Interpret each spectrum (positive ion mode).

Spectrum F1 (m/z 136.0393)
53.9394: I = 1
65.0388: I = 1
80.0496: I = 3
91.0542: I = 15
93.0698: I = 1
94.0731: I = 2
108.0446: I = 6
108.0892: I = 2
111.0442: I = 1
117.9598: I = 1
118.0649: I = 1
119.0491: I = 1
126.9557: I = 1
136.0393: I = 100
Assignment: Tentative composition C7H6NO2+. This spectrum alone may not be enough to confirm it. RT 651 s.

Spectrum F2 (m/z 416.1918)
72.0808: I = 14
86.0964: I = 32
141.0182: I = 8 <C6H5O4+>
147.0803: I = 9 <C10H11O+>
154.0010: I = 5
159.1169: I = 44 <C12H15+>
163.0755: I = 9 <C10H11O2+>
185.1650: I = 21
187.1123: I = 9 <C13H15O+>
204.1231: I = 16 <C9H18NO4+>
205.1221: I = 100 <C13H17O2+>
213.1596: I = 12
222.1470: I = 5
240.1608: I = 5
Assignment: Tentative composition C19H30NO9+. This scan alone may not settle the call. RT 649 s.

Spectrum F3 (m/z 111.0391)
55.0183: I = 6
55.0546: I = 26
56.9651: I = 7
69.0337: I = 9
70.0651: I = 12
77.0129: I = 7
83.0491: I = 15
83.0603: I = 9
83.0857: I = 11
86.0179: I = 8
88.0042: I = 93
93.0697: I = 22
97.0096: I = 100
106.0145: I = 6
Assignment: No confident formula. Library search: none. RT 648 s.

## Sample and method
Organism: Homo sapiens
Preparation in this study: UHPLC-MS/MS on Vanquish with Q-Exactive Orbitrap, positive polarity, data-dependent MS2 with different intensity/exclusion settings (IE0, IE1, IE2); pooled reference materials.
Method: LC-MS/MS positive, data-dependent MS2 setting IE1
Material: vaginal fluid
Title: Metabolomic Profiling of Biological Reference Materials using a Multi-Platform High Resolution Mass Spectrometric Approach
